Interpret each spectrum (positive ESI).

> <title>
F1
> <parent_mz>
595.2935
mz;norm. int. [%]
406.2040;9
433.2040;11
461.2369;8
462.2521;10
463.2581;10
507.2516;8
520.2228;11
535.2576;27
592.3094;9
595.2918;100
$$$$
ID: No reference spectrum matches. No formula scored well. RT = 7.0 min

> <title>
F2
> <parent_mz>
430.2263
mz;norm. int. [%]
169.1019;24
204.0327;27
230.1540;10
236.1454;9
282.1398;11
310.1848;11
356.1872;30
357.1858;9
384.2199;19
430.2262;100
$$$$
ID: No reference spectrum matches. No formula scored well. Precursor loses CH2O2 to 384.2199. By mass alone: 169.1019 C13H13+. RT = 6.8 min

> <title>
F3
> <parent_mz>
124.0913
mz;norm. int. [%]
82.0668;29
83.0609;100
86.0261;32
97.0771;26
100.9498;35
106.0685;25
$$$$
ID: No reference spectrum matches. No formula scored well. RT = 9.6 min

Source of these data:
Species: Homo sapiens
Acquired on: impact
Run details: time: day 18; extract: ethanol-water (9:1); material: feces; clinical group: healthy; method: C18 reverse phase, ESI positive, Maxis Impact HD
Data set: Malawi Legume Study
Tags: Stool, metabolomics
